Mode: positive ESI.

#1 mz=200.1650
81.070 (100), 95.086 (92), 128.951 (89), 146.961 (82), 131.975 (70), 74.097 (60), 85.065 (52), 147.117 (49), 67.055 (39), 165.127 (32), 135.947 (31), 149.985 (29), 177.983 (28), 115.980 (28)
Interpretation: Composition C11H22NO2+; not identified further. Some main peaks are unassigned, so the spectrum may be mixed. RT 3.3 min.

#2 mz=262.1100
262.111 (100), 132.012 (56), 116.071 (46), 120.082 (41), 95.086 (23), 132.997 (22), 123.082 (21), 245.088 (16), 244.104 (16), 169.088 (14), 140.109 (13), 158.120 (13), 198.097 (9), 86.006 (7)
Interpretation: Likely formula C11H19NO4S ([M+H]+, ion C11H20NO4S+). Class: Carboxylic acids and derivatives. RT 2.1 min.
Candidates for C11H19NO4S [M+H]+, with the chance of each: O=C(O)CCCCCCC1NC(C(=O)O)CS1 (in silico), p=0.15 | not listed, p=0.85
Peaks: 262.111: precursor | 132.012: C4H6NO2S+ | 116.071: C5H10NO2+ | 95.086: C7H11+ | 86.006: C3H4NS+

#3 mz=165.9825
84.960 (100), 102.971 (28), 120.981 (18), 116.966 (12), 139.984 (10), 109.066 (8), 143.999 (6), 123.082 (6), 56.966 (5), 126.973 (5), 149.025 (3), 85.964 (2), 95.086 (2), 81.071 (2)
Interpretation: Reads as inorganic or metal-containing ion. RT 1.8 min.

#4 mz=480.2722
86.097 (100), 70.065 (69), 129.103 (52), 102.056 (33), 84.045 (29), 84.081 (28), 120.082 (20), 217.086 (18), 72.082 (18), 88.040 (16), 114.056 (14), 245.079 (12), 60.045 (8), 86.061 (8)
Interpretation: By mass alone: 114.056 C5H8NO2+, 102.056 C4H8NO2+, 88.040 C3H6NO2+, 86.097 C5H12N+, 86.061 C4H8NO+, 84.081 C5H10N+, 84.045 C4H6NO+, 72.082 C4H10N+, 70.065 C4H8N+, 60.045 C2H6NO+. No formula scored well. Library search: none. RT 2.4 min.

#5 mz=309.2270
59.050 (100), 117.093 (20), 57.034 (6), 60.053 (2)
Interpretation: Tentative composition C15H33O6+. This scan alone may not settle the call. RT 3.0 min.
Candidates for C15H32O6 [M+H]+, with the chance of each: PPG (5), CC(O)COC(C)COC(C)COC(C)COC(C)CO, p=0.21 | not listed, p=0.79
Peaks: 59.050: C3H7O+ | 57.034: C3H5O+

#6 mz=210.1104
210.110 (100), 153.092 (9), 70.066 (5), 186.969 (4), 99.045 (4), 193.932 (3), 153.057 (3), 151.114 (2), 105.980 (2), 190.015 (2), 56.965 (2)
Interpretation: Composition C9H17NNaO3+; not identified further. This ion alone may not settle the call. RT 2.3 min.

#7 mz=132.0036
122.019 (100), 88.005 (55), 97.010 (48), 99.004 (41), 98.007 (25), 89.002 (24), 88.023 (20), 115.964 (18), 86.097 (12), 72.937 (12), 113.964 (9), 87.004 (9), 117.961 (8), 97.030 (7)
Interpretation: No formula scored well. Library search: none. RT 3.9 min.

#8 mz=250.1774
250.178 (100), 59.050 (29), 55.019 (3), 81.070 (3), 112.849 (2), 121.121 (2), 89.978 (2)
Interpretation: [M+Na]+ of C13H25NO2; a weak lead is 13-aminotridec-8-enoic acid, NCCCCC=CCCCCCCC(=O)O or something close to it. This ion alone may not settle the call. RT 4.0 min.
Peaks: 250.178: precursor | 81.070: C6H9+ | 59.050: C3H7O+ | 55.019: C3H3O+

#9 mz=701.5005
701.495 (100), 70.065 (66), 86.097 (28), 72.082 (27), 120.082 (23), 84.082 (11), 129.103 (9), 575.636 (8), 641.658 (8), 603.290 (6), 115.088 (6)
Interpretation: By mass alone: 129.103 C6H13N2O+, 86.097 C5H12N+, 84.082 C5H10N+, 72.082 C4H10N+, 70.065 C4H8N+. No formula scored well. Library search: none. RT 2.9 min.

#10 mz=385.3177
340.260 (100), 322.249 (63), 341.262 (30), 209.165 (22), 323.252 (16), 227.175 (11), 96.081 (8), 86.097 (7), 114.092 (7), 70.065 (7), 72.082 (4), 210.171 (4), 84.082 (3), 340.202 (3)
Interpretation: Losses from the precursor: C2H7N to 340.260. By mass alone: 96.081 C6H10N+, 86.097 C5H12N+, 70.065 C4H8N+. No formula scored well. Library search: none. RT 2.1 min.

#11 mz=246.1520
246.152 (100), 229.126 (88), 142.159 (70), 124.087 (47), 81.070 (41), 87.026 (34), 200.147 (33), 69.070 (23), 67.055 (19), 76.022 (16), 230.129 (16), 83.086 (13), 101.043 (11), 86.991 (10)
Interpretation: [M+H]+ of C12H23NO2S; best candidate, uncertain: 2-octyl-1,3-thiazolidine-4-carboxylic acid, CCCCCCCCC1NC(C(=O)O)CS1. Class: Carboxylic acids and derivatives. RT 3.9 min.
Candidates for C12H23NO2S [M+H]+, with the chance of each: 2-octyl-1,3-thiazolidine-4-carboxylic acid, CCCCCCCCC1NC(C(=O)O)CS1, p=0.66 | 2-heptyl-2-methyl-1,3-thiazolidine-4-carboxylic acid, CCCCCCCC1(C)NC(C(=O)O)CS1, p=0.03 | not listed, p=0.31
Peaks: 246.152: precursor | 229.126: C12H21O2S+ loss of NH3 | 200.147: C11H22NS+ loss of CH2O2 | 142.159: C9H20N+ | 101.043: C5H9S+ | 87.026: C4H7S+ | 86.991: C3H3OS+ | 83.086: C6H11+ | 81.070: C6H9+ | 76.022: C2H6NS+ | 69.070: C5H9+ | 67.055: C5H7+

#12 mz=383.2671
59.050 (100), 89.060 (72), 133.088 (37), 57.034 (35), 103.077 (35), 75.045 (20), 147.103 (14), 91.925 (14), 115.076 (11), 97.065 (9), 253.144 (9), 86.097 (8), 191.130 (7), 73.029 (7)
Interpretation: Likely formula C18H38O8 ([M+H]+, ion C18H39O8+). RT 2.8 min.
Peaks: 115.076: C6H11O2+ | 103.077: C5H11O2+ | 97.065: C6H9O+ | 89.060: C4H9O2+ | 75.045: C3H7O2+ | 73.029: C3H5O2+ | 59.050: C3H7O+ | 57.034: C3H5O+

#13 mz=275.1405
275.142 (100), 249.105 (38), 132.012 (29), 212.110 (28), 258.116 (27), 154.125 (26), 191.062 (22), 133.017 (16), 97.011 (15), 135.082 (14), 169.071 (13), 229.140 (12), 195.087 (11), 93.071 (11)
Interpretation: Tentative composition C12H23N2O3S+. This scan alone may not settle the call. RT 2.0 min.

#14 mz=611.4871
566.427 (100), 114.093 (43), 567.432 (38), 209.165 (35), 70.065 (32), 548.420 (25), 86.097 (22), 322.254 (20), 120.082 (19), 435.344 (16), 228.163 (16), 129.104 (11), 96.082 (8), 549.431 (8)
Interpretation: Losses from the precursor: C2H7N to 566.427. By mass alone: 120.082 C8H10N+, 96.082 C6H10N+, 86.097 C5H12N+, 70.065 C4H8N+. No formula scored well. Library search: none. RT 2.7 min.

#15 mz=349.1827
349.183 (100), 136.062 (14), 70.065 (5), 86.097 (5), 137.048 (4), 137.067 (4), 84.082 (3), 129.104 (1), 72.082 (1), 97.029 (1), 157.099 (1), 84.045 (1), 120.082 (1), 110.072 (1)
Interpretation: By mass alone: 120.082 C8H10N+, 97.029 C5H5O2+, 86.097 C5H12N+, 84.082 C5H10N+, 84.045 C4H6NO+, 72.082 C4H10N+, 70.065 C4H8N+. No formula scored well. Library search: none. RT 2.0 min.

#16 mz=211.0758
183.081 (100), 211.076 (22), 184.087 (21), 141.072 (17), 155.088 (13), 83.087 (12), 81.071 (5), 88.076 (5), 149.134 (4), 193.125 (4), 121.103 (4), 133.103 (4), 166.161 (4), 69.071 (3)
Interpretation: Tentative composition C14H11O2+. This spectrum alone may not be enough to confirm it. RT 3.5 min.
Peaks: 211.076: precursor | 183.081: C13H11O+ loss of CO

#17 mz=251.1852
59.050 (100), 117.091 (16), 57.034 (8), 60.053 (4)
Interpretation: [M+H]+ of C12H26O5; best candidate, uncertain: Tetrapropylene glycol, CC(O)COC(C)COC(C)COC(C)CO. RT 2.5 min.
Candidates for C12H26O5 [M+H]+, with the chance of each: Tetrapropylene glycol, CC(O)COC(C)COC(C)COC(C)CO, p=0.53 | CC(O)COCC(C)OC(C)COCC(C)O, p=0.07 | 1-[2-[2-(2-hydroxypropoxy)propoxy]propoxy]propan-2-ol, CC(O)COCC(C)OCC(C)OCC(C)O, p=0.06 | 3-[3-[3-(3-hydroxypropoxy)propoxy]propoxy]propan-1-ol, OCCCOCCCOCCCOCCCO, p=0.04 | not listed, p=0.30
Peaks: 117.091: C6H13O2+ | 59.050: C3H7O+ | 57.034: C3H5O+

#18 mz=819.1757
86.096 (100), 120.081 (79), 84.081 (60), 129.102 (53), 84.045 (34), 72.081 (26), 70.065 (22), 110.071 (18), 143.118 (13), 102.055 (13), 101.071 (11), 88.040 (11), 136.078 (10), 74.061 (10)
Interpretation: By mass alone: 120.081 C8H10N+, 102.055 C4H8NO2+, 101.071 C4H9N2O+, 88.040 C3H6NO2+, 86.096 C5H12N+, 84.081 C5H10N+, 84.045 C4H6NO+, 74.061 C3H8NO+, 72.081 C4H10N+, 70.065 C4H8N+. No formula scored well. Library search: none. RT 3.6 min.

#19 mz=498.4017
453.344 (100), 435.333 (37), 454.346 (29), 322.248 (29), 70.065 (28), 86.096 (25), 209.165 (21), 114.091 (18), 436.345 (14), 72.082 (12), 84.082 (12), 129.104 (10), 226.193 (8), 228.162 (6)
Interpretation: Losses from the precursor: C2H7N to 453.344. By mass alone: 86.096 C5H12N+, 84.082 C5H10N+, 72.082 C4H10N+, 70.065 C4H8N+. No formula scored well. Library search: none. RT 2.5 min.

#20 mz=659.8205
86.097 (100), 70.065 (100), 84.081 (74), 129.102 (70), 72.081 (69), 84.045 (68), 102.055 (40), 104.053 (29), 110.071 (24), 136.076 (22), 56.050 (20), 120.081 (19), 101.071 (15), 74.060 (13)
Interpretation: By mass alone: 120.081 C8H10N+, 102.055 C4H8NO2+, 101.071 C4H9N2O+, 86.097 C5H12N+, 84.081 C5H10N+, 84.045 C4H6NO+, 74.060 C3H8NO+, 72.081 C4H10N+, 70.065 C4H8N+, 56.050 C3H6N+. No formula scored well. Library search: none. RT 3.2 min.

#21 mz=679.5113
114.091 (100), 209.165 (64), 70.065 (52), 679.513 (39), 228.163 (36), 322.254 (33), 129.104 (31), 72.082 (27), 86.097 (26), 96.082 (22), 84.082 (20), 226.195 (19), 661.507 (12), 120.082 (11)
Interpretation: Tentative composition C36H67N6O6+. RT 2.8 min.
Candidates, with the chance of each: O=C1CCCCCNC(=O)CCCCCNC(=O)CCCCCNC(=O)CCCCCNC(=O)CCCCCNC(=O)CCCCCN1 as [M+H]+, p=0.37 | NCCCCCC(=O)NCCCCCC(=O)NCCCCCC(=O)NCCCCCC(=O)NCCCCCC(=O)NCCCCCC(=O)O as [M+H-H2O]+, p=0.04 | not listed, p=0.59
Peaks: 679.513: precursor | 322.254: C23H32N+ | 228.163: C15H20N2+• | 209.165: C12H21N2O+ | 114.091: C6H12NO+ | 96.082: C6H10N+ | 86.097: C5H12N+ | 84.082: C5H10N+ | 72.082: C4H10N+ | 70.065: C4H8N+

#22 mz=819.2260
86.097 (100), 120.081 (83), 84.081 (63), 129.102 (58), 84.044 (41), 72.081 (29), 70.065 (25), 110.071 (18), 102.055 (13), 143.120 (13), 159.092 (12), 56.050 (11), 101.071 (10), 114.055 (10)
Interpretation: By mass alone: 159.092 C10H11N2+, 120.081 C8H10N+, 114.055 C5H8NO2+, 102.055 C4H8NO2+, 101.071 C4H9N2O+, 86.097 C5H12N+, 84.081 C5H10N+, 84.044 C4H6NO+, 72.081 C4H10N+, 70.065 C4H8N+, 56.050 C3H6N+. No formula scored well. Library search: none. RT 3.6 min.

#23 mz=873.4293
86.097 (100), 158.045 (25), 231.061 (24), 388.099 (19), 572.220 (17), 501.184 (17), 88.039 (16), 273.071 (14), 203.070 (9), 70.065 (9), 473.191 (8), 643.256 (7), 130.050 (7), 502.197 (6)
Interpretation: By mass alone: 130.050 C5H8NO3+, 88.039 C3H6NO2+, 86.097 C5H12N+, 70.065 C4H8N+. No formula scored well. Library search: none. RT 3.2 min.

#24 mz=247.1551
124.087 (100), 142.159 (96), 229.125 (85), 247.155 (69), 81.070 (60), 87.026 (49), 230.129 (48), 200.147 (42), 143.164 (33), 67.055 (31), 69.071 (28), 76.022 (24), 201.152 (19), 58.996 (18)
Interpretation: Tentative composition C12H24NO2S+. Class: Carboxylic acids and derivatives. What was isolated is the M+1 isotope of that ion. RT 3.9 min.

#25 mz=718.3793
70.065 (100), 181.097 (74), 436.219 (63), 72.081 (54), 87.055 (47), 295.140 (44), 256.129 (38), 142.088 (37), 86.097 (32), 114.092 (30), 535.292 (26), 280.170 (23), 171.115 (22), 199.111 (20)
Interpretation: Likely formula C34H51N7O10 ([M+H]+, ion C34H52N7O10+). RT 3.0 min.
Candidates for C34H51N7O10 [M+H]+, with the chance of each: CC(=O)NC(C(=O)NC(CC(N)=O)C(=O)N1CCCC1C(=O)NC(C(=O)NC(C(=O)NC(Cc1ccccc1)C(=O)O)C(C)C)C(C)O)C(C)C (in silico), p=0.18 | not listed, p=0.82
Peaks: 280.170: C19H22NO+ | 256.129: C11H18N3O4+ | 199.111: C14H15O+ | 181.097: C9H13N2O2+ | 114.092: C6H12NO+ | 87.055: C3H7N2O+ | 86.097: C5H12N+ | 72.081: C4H10N+ | 70.065: C4H8N+

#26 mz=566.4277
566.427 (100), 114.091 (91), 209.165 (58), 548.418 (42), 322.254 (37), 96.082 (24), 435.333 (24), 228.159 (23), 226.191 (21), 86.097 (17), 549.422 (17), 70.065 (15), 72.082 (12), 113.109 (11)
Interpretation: [M+H]+ of C30H55N5O5; best candidate, uncertain: O=C1CCCCCNC(=O)CCCCCNC(=O)CCCCCNC(=O)CCCCCNC(=O)CCCCCN1. RT 2.7 min.
Candidates for C30H55N5O5 [M+H]+, with the chance of each: O=C1CCCCCNC(=O)CCCCCNC(=O)CCCCCNC(=O)CCCCCNC(=O)CCCCCN1, p=0.55 | not listed, p=0.45
Peaks: 566.427: precursor | 548.418: C30H54N5O4+ loss of H2O | 435.333: C24H43N4O3+ | 228.159: C12H22NO3+ | 226.191: C12H24N3O+ | 209.165: C12H21N2O+ | 114.091: C6H12NO+ | 96.082: C6H10N+ | 86.097: C5H12N+ | 72.082: C4H10N+ | 70.065: C4H8N+

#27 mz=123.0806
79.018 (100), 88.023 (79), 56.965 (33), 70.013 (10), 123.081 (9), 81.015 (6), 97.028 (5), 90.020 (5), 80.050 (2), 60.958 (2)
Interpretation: Likely formula C8H10O ([M+H]+, ion C8H11O+). RT 3.4 min.

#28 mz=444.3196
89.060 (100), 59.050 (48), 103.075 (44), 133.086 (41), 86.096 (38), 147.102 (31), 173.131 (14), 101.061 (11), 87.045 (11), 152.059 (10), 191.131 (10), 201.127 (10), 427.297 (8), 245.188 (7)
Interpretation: Tentative composition C20H46NO9+. Class: Organooxygen compounds. RT 2.9 min.
Peaks: 201.127: C14H17O+ | 191.131: C12H17NO+• | 147.102: C7H15O3+ | 133.086: C6H13O3+ | 103.075: C5H11O2+ | 101.061: C5H9O2+ | 89.060: C4H9O2+ | 87.045: C4H7O2+ | 59.050: C3H7O+

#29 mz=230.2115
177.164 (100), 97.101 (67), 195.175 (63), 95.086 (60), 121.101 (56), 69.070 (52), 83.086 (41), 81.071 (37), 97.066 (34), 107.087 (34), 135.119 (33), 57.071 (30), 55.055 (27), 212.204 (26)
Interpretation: Likely formula C13H27NO2 ([M+H]+, ion C13H28NO2+). Class: Fatty Acyls. RT 3.9 min.
Candidates for C13H27NO2 [M+H]+, with the chance of each: NC(=O)CCCCCCCCCCCCO (in silico), p=0.07 | 13-amino-tridecanoic acid, NCCCCCCCCCCCCC(=O)O, p=0.05 | 12-aminotridecanoic acid, CC(N)CCCCCCCCCCC(=O)O, p=0.05 | not listed, p=0.83
Peaks: 195.175: C13H23O+ loss of H2O + NH3 | 177.164: C13H21+ loss of 2 H2O + NH3 | 121.101: C9H13+ | 107.087: C8H11+ | 97.101: C7H13+ | 97.066: C6H9O+ | 95.086: C7H11+ | 83.086: C6H11+ | 81.071: C6H9+ | 69.070: C5H9+ | 57.071: C4H9+ | 55.055: C4H7+

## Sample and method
Species: Mus musculus
MS platform: Q-Exactive
Preparation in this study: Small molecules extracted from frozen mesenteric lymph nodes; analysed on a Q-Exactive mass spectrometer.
Sample: medium: high-fat diet; material: mesenteric lymph node; genotype: LDLR knockout
Project: Mouse Mesenteric Lymph Node Metabolites
Tags: Mouse, Lymph Node
